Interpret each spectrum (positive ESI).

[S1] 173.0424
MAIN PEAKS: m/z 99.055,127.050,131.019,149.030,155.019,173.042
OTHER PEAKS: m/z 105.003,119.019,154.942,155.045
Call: Fragments with one fitting formula: 127.050 C5H7N2O2+, 99.055 C4H7N2O+. Formula: undetermined. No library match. Retention time: 0.4 min.

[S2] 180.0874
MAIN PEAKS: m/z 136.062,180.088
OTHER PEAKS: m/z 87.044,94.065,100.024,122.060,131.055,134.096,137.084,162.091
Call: Ion formula probably C7H10N5O+. Retention time: 0.4 min.
Peak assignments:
  136.062 C5H6N5+ (C2H4O lost)
  180.088 precursor
Possible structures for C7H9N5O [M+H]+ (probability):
  2-(6-aminopurin-9-yl)ethanol, Nc1ncnc2c1ncn2CCO 29%
  2-(6-imino-7H-purin-1-yl)ethanol, N=c1c2[nH]cnc2ncn1CCO 11%
  not listed 60%

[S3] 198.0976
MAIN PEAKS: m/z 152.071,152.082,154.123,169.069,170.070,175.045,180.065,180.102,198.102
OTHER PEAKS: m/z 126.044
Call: Formula: undetermined. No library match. Retention time: 0.4 min.

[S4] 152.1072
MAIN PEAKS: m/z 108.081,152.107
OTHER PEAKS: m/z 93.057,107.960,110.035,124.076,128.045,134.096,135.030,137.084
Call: C9H14NO+; most likely C9H13NO as [M+H]+. No structure assigned. Retention time: 0.4 min.
Peak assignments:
  108.081 C7H10N+ (C2H4O lost)
  124.076 C7H10NO+ (C2H4 lost)
  134.096 C9H12N+ (H2O lost)
  152.107 precursor

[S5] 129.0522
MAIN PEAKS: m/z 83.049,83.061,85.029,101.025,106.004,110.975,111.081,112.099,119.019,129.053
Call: Fragments with one fitting formula: 85.029 C4H5O2+, 83.061 C4H7N2+. Formula: undetermined. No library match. Retention time: 0.4 min.

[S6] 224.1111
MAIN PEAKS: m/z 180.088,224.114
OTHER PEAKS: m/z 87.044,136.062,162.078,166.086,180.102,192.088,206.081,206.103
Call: Fragments with one fitting formula: 87.044 C4H7O2+. Formula: undetermined. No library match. Retention time: 0.4 min.

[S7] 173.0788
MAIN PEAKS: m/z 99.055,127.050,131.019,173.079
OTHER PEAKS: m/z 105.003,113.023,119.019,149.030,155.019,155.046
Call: Ion formula probably C6H14NaO4+. Another ion of the same compound would help confirm this. Retention time: 0.4 min.

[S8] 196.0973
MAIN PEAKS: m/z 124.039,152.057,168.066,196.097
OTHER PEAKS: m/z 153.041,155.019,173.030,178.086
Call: C10H14NO3+; most likely C10H14NO3 as [M]+. No structure assigned. Retention time: 0.3 min.
Peak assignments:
  124.039 C6H6NO2+ (C4H8O lost)
  168.066 C8H10NO3+ (C2H4 lost)
  196.097 precursor
Possible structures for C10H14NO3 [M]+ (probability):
  CCOC(=O)c1ccc[n+](CCO)c1 (in silico) 17%
  CCOC(=O)c1cc[n+](CCO)cc1 (in silico) 4%
  not listed 79%

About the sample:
Species named by the depositors: Homo sapiens
Mass spectrometer: Q Exactive
Setting: house
Extract: ethanol
Material: surface swab
Dataset: Homechem LCMS data
Keywords: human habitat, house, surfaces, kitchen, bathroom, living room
